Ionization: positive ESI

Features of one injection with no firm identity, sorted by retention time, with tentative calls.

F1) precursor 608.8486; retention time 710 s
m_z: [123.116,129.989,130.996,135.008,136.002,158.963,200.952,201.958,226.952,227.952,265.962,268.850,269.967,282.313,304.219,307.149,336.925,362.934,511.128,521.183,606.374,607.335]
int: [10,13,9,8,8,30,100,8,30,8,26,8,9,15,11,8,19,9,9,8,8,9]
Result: Reads as inorganic or metal-containing ion.

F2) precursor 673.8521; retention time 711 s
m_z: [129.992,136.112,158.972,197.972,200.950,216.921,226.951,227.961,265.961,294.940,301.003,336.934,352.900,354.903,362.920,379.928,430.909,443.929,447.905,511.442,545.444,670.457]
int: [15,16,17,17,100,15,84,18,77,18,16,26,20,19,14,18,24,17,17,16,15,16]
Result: Reads as inorganic or metal-containing ion.

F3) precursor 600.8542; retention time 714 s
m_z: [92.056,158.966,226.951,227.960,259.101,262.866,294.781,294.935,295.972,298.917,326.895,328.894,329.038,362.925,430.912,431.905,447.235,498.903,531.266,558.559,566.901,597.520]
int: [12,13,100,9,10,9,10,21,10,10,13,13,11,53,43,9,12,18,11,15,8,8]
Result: Reads as inorganic or metal-containing ion.

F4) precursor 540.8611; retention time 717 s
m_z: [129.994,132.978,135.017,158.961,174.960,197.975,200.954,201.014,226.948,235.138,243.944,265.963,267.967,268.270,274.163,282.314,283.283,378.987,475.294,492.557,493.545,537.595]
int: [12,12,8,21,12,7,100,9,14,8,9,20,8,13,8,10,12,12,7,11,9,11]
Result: Reads as inorganic or metal-containing ion.

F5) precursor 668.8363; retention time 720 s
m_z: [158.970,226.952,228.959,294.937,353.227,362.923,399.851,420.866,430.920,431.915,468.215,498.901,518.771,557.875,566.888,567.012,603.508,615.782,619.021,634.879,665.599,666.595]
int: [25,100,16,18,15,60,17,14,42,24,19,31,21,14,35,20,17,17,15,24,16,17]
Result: Reads as inorganic or metal-containing ion.

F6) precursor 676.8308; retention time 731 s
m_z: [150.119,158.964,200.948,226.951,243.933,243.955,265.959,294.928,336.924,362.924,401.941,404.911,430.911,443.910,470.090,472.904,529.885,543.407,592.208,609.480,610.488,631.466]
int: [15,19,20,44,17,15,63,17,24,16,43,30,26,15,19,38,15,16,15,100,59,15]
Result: Reads as inorganic or metal-containing ion.

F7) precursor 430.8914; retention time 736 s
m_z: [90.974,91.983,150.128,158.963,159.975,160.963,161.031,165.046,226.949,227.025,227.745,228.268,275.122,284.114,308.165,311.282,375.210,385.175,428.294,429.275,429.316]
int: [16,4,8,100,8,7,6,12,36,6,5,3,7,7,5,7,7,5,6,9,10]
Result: Reads as inorganic or metal-containing ion.

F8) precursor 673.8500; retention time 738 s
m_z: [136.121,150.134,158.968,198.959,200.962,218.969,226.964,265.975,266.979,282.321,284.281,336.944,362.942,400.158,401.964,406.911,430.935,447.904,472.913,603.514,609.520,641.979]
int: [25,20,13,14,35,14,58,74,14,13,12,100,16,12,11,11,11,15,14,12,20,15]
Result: Reads as inorganic or metal-containing ion.

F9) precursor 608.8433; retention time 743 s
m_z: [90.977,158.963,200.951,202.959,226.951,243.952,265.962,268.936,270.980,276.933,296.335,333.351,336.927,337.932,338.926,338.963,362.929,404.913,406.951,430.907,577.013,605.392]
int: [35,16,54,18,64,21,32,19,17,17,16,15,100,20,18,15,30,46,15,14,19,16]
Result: Reads as inorganic or metal-containing ion.

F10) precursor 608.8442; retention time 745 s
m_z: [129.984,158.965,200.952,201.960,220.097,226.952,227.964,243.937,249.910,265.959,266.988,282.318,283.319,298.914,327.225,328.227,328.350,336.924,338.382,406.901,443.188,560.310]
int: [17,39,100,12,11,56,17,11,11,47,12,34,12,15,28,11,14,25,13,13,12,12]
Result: Reads as inorganic or metal-containing ion.

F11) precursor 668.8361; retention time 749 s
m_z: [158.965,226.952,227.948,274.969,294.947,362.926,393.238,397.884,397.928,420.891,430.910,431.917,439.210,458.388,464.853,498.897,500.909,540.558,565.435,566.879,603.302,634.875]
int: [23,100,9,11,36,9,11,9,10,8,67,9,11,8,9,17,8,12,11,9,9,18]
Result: Reads as inorganic or metal-containing ion.

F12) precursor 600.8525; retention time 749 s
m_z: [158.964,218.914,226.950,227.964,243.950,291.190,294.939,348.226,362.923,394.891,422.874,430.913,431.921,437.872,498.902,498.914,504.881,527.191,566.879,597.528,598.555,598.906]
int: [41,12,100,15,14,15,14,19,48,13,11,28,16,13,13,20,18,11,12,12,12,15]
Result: Reads as inorganic or metal-containing ion.

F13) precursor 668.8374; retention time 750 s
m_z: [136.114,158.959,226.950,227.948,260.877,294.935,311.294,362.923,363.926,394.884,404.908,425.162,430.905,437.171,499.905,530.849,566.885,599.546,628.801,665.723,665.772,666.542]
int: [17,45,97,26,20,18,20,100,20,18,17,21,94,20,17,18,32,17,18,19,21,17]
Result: Reads as inorganic or metal-containing ion.

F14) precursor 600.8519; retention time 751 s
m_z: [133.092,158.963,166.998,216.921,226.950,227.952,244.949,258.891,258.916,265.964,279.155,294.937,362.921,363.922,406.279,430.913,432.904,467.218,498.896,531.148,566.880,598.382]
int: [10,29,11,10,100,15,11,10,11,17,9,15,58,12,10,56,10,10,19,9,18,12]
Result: Reads as inorganic or metal-containing ion.

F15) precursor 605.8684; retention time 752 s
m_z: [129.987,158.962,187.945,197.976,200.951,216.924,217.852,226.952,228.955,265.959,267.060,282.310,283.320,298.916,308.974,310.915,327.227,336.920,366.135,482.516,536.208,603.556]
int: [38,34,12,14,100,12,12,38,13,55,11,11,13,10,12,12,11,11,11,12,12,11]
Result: Reads as inorganic or metal-containing ion.

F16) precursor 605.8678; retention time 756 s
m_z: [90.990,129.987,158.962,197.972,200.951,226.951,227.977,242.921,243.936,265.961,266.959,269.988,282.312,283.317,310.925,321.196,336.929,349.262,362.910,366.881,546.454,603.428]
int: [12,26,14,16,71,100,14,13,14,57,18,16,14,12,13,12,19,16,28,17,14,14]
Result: Reads as inorganic or metal-containing ion.

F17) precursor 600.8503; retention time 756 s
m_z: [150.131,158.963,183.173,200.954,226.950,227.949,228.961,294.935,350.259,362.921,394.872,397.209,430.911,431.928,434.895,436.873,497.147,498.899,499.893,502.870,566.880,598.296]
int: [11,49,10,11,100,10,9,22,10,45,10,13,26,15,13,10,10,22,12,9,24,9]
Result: Reads as inorganic or metal-containing ion.

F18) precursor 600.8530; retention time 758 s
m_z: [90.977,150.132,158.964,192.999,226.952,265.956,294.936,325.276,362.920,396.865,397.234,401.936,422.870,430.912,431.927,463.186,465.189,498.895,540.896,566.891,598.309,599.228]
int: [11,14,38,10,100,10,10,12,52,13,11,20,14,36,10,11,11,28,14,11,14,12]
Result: Reads as inorganic or metal-containing ion.

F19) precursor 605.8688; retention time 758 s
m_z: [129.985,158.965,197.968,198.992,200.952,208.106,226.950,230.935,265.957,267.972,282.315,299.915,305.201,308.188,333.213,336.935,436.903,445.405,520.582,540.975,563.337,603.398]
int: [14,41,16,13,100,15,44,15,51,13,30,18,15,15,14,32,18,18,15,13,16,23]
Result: Reads as inorganic or metal-containing ion.

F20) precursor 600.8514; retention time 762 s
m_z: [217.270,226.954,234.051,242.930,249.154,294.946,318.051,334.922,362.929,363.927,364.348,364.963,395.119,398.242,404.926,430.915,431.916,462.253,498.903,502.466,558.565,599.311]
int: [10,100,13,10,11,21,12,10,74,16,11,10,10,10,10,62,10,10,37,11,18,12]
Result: Reads as inorganic or metal-containing ion.

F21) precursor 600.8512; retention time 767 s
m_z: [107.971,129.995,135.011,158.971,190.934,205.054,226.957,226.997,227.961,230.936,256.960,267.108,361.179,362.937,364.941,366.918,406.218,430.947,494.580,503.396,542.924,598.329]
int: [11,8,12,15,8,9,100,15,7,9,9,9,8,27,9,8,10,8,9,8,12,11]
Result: Reads as inorganic or metal-containing ion.

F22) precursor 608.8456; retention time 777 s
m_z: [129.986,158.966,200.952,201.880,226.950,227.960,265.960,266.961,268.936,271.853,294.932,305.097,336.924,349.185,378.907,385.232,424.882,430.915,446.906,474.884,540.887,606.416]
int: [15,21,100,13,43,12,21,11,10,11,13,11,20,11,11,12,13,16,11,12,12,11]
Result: Reads as inorganic or metal-containing ion.
